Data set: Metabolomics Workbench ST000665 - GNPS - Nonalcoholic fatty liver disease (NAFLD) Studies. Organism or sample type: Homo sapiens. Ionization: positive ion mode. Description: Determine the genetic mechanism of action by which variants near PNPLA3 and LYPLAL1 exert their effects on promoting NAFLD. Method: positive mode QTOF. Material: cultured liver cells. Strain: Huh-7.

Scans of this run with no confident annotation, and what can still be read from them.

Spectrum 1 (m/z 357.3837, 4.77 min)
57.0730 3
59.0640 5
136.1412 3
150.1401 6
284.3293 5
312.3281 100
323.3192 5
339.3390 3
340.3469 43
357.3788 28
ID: Mass differences fit C2H7N to 312.3281. Tentative formulas, best first: C22H49N2O+ 0.38.

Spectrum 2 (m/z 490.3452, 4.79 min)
100.1122 3
249.0663 6 C13H14O3P+
305.1297 16 C17H22O3P+ loss of C12H27N
361.1931 52 C21H30O3P+ loss of C8H19N
417.2538 36 C25H38O3P+ loss of C4H11N
473.3175 100 C29H46O3P+ loss of NH3
490.3491 7 precursor
ID: Best ion formula, uncertain: C29H49NO3P+.
Structure candidates for C29H45O3P [M+NH4]+, most likely first: bis(2,4-ditert-butylphenyl) methyl phosphite, COP(Oc1ccc(C(C)(C)C)cc1C(C)(C)C)Oc1ccc(C(C)(C)C)cc1C(C)(C)C: 0.30; CC(C)(C)c1ccc(OP(C)(=O)Oc2ccc(C(C)(C)C)cc2C(C)(C)C)c(C(C)(C)C)c1: 0.11; something else: 0.59

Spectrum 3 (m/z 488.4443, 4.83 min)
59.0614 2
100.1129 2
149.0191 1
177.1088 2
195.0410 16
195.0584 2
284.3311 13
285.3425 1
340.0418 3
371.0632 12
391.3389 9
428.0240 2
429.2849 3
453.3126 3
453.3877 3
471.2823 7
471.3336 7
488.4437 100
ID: Fragments with one fitting formula: 100.1129 C6H14N+, 59.0614 C2H7N2+.

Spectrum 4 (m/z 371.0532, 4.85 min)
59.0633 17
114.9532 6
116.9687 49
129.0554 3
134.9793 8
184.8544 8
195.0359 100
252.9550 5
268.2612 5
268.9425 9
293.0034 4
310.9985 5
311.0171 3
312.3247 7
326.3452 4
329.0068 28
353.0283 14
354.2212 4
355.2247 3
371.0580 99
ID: Likely metal adduct ion.

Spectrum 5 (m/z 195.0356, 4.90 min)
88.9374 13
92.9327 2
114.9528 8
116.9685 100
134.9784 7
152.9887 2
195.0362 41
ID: Likely inorganic or metal-containing ion.

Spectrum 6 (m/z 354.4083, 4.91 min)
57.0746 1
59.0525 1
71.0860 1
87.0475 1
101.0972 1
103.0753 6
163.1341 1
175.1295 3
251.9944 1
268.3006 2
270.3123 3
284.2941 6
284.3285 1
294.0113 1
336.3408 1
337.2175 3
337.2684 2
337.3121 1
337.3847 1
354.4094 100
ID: Best ion formula, uncertain: C24H52N+.

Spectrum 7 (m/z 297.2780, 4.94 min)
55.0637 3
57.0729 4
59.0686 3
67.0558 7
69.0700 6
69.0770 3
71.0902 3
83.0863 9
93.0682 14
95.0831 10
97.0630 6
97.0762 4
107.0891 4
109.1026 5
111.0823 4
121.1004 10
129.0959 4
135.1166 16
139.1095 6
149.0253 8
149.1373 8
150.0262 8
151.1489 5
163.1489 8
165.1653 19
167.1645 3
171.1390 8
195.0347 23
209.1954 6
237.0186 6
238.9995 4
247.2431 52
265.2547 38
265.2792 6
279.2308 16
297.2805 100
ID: Likely formula C19H36O2 ([M+H]+, ion C19H37O2+).

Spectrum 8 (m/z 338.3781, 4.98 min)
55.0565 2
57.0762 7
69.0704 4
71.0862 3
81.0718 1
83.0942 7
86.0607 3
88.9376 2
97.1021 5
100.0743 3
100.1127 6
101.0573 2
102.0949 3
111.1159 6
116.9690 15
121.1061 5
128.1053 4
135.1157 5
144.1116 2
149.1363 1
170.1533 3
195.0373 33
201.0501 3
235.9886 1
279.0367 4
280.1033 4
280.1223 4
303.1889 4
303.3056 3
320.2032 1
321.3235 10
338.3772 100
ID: Fragments with one fitting formula: 111.1159 C8H15+, 100.1127 C6H14N+, 97.1021 C7H13+, 86.0607 C4H8NO+, 71.0862 C5H11+, 69.0704 C5H9+.

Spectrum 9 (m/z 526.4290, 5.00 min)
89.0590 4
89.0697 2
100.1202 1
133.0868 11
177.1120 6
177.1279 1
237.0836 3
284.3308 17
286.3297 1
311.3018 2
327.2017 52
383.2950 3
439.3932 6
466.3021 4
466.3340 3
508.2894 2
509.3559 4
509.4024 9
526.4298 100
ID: Mass differences fit NH3 to 509.4024. Fragments with one fitting formula: 133.0868 C6H13O3+, 89.0590 C4H9O2+.

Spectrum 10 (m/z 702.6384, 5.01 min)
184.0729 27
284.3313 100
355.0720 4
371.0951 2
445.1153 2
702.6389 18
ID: Tentative formulas, best first: C45H84NO4+ 0.60.

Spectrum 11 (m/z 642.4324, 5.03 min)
105.0703 15 C8H9+
195.0360 2
284.3322 3
385.2993 8
505.3580 8
545.4273 2
589.4888 2
607.4894 2
625.4099 100 C38H57O7+ loss of NH3
642.4360 38 precursor
ID: Best ion formula, uncertain: C38H60NO7+.
Structure candidates for C38H56O7 [M+NH4]+, most likely first: CCCCCCCCCCCCCCCC(=O)OCC(O)C1OC(c2ccc(C)cc2)OC2COC(c3ccc(C)cc3)OC21 (in silico): 0.10; something else: 0.90

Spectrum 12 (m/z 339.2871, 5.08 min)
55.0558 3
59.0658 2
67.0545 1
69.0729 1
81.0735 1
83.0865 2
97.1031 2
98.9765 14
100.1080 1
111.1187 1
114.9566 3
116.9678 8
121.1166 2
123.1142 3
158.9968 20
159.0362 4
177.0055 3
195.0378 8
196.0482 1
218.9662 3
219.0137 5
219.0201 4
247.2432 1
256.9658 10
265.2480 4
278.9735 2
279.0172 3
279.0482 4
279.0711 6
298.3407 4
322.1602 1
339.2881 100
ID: Fragments with one fitting formula: 83.0865 C6H11+, 67.0545 C5H7+.

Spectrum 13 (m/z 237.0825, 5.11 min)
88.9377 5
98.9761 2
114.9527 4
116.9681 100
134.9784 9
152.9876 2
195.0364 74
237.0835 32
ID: Reads as calcium adduct ion (CaC8H21O3S+).

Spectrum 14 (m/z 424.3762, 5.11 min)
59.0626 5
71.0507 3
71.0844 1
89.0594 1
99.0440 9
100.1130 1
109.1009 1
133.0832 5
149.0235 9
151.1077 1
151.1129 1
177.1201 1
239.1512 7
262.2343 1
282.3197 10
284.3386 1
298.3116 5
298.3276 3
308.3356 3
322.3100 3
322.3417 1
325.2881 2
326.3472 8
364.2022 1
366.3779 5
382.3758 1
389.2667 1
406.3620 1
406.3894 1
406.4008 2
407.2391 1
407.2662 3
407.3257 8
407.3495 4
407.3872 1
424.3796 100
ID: Mass differences fit NH3 to 407.3495. Fragments with one fitting formula: 151.1129 C10H15O+, 151.1077 C5H15N2O3+, 109.1009 C8H13+, 100.1130 C6H14N+, 89.0594 C4H9O2+.

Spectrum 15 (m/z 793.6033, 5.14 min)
184.0726 14 C5H15NO4P+
195.0037 1
298.2801 1
298.2958 1
311.2503 1
339.2876 1 C21H39O3+
340.2901 1
592.5270 1 C37H70NO4+
652.5458 1 C39H75NO4P+ loss of C3H11NO5
716.5209 5 C39H75NO8P+ loss of C3H11NO
734.5231 1
735.5832 1
758.5182 1
775.5621 1
775.5886 1
775.6062 3
776.5491 1
793.6039 100 precursor
ID: Best ion formula, uncertain: C42H86N2O9P+.
